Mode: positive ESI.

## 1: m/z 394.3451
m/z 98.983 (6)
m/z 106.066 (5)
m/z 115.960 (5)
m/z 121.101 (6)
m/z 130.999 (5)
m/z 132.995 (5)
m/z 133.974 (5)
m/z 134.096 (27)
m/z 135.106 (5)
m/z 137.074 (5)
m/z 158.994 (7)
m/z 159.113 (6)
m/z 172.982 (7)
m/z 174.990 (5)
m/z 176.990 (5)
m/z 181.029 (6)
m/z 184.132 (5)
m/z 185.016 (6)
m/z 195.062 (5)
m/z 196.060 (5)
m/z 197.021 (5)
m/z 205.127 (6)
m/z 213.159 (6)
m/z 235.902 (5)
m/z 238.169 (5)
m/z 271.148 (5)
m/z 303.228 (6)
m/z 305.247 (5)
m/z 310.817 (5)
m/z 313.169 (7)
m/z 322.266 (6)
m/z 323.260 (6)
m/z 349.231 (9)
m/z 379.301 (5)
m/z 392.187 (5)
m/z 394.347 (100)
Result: Tentative composition C28H44N+. This scan alone may not settle the call. Retention time: 18.8 min.

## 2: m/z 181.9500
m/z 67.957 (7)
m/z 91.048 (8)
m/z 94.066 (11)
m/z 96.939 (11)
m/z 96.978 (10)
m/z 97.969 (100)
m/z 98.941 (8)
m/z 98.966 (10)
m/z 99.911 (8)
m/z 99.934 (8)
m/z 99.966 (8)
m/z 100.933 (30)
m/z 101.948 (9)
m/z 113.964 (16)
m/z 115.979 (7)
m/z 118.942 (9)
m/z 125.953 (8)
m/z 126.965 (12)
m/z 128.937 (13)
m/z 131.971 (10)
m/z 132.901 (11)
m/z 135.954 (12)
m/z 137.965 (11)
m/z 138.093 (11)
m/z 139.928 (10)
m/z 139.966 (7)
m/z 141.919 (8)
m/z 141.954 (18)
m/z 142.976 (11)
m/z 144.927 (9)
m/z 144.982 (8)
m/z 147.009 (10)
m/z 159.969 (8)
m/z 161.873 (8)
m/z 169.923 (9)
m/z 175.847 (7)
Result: Reads as inorganic or metal-containing ion. This scan alone may not settle the call. Retention time: 19.9 min.

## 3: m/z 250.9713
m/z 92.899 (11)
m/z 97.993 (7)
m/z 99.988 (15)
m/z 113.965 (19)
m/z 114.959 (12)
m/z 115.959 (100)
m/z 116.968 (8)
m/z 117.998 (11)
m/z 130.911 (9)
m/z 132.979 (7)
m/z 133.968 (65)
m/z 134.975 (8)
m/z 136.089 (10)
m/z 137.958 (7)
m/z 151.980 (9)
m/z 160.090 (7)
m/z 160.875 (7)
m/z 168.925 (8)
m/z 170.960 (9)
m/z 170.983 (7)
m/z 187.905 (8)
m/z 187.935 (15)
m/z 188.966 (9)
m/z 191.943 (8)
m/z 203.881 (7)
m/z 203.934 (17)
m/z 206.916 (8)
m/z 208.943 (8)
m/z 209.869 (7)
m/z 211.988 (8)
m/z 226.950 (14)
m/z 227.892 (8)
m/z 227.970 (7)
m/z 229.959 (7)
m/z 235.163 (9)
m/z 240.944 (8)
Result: Tentative formulas, best first: C3H9O9P2+ (score 0.15, explains 42%). Retention time: 20.0 min.

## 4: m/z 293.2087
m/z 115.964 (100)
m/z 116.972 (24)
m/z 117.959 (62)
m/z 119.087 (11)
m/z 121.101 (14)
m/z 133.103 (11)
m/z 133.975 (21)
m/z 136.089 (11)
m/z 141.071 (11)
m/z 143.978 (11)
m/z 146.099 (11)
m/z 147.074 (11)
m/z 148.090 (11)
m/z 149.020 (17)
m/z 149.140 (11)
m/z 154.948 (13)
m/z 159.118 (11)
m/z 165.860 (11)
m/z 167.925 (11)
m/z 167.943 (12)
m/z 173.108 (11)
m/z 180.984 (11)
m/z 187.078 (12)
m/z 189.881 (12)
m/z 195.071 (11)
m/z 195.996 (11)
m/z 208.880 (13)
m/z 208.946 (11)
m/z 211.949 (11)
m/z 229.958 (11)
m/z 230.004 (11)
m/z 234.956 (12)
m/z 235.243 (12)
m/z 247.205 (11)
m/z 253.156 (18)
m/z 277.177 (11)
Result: Mass differences fit CH2O2 to 247.205. By mass alone: 149.140 C5H17N4O+. Retention time: 18.5 min.

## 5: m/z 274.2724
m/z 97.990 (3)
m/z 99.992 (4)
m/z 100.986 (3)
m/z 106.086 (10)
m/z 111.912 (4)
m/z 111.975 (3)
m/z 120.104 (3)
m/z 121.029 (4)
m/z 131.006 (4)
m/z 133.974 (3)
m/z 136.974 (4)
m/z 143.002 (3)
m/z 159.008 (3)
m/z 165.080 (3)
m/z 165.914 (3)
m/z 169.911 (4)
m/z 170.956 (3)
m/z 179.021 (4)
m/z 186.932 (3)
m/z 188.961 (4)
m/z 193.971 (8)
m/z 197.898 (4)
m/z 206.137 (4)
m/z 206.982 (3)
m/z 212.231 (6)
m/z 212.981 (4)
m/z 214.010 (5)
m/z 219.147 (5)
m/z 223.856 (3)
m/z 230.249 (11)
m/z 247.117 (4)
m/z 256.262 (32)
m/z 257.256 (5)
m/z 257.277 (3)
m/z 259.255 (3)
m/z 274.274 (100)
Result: Tentative composition C16H36NO2+. Retention time: 17.9 min.

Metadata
Organism or sample type: Homo sapiens
Instrument: maXis
Study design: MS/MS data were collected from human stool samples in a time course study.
Method: maXis instrument, MS/MS
Material: stool
Study: Human Stool Study from Human Stool
